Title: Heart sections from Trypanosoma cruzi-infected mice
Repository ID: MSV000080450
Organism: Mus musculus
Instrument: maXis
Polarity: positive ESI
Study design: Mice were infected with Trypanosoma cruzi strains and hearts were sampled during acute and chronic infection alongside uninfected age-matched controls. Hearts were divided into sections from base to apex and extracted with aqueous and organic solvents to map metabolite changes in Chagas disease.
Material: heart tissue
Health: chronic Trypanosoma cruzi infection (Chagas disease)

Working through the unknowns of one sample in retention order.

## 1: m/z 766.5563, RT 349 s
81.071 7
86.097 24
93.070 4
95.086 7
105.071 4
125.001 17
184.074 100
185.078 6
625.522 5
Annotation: Low-mass fragments fit 95.086 C7H11+, 86.097 C5H12N+, 81.071 C6H9+. No confident formula. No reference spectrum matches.

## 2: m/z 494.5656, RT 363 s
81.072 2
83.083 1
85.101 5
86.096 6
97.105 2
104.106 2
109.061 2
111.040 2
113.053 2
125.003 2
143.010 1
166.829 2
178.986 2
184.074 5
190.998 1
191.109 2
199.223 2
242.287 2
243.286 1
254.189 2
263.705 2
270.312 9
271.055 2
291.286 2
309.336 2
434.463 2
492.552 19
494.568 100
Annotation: Best ion formula, uncertain: C34H72N+.

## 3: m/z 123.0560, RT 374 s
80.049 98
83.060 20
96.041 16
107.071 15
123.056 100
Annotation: [M+H]+ of C6H6N2O, probably Nicotinamide, NC(=O)c1cccnc1.
Structure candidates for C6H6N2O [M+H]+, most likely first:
- Nicotinamide, NC(=O)c1cccnc1 0.71
- Isonicotinamide, NC(=O)c1ccncc1 0.11
- other 0.18
Fragment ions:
- 123.056 C6H7N2O+ (precursor)
- 80.049 C5H6N+ (HNCO lost)

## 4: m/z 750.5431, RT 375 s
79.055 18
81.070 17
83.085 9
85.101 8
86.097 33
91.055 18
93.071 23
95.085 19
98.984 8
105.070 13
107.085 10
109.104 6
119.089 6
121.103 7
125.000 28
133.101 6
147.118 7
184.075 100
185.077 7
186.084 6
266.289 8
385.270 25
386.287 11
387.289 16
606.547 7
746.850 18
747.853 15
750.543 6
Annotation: Best ion formula, uncertain: C43H77NO7P+.
Fragment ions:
- 606.547 C38H72NO4+
- 387.289 C25H39O3+
- 386.287 C28H36N+
- 147.118 C11H15+
- 133.101 C10H13+
- 121.103 C9H13+
- 107.085 C8H11+
- 105.070 C8H9+
- 98.984 H4O4P+
- 95.085 C7H11+
- 93.071 C7H9+
- 91.055 C7H7+
- 86.097 C5H12N+
- 85.101 C6H13+
- 83.085 C6H11+
- 81.070 C6H9+
- 79.055 C6H7+

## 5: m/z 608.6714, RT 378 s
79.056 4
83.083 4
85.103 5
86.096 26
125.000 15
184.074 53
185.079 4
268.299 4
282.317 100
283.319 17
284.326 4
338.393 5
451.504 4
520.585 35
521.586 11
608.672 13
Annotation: Low-mass fragments fit 86.096 C5H12N+, 85.103 C6H13+. No confident formula. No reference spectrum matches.

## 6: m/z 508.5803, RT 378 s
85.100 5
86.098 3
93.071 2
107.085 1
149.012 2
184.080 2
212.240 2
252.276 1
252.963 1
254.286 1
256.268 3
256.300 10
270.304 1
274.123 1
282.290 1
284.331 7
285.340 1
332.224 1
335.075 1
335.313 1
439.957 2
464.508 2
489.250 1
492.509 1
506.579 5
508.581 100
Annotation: Best ion formula, uncertain: C35H74N+. This scan alone may not settle the call.
Structure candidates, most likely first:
- heptadecyl-hexadecyl-dimethylazanium, CCCCCCCCCCCCCCCCC[N+](C)(C)CCCCCCCCCCCCCCCC as [M]+ 0.10
- N-hexadecyl-N-methyloctadecan-1-amine, CCCCCCCCCCCCCCCCCCN(C)CCCCCCCCCCCCCCCC as [M+H]+ 0.08
- other 0.82
Fragment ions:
- 284.331 C19H42N+
- 256.300 C17H38N+
- 254.286 C17H36N+
- 212.240 C14H30N+
- 86.098 C5H12N+
- 85.100 C6H13+

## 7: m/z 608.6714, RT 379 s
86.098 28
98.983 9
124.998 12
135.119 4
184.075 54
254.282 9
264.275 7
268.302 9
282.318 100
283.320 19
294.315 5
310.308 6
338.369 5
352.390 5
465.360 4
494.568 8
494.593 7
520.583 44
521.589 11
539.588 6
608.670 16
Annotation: Ranked ion formulas (unconfirmed): C41H86NO+ 0.74. Assuming C41H86NO+: fragments: 520.583 C36H74N+, 494.568 C34H72N+, 294.315 C20H40N+, 282.318 C19H40N+, 268.302 C18H38N+, 86.098 C5H12N+. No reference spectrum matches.

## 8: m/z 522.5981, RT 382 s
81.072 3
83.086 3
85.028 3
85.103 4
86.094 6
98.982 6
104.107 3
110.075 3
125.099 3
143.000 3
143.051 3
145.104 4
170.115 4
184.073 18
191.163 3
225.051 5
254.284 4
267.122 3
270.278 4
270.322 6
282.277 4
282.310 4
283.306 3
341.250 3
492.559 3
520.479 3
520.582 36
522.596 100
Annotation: Low-mass fragments fit 104.107 C5H14NO+, 83.086 C6H11+, 81.072 C6H9+. No confident formula. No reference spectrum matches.
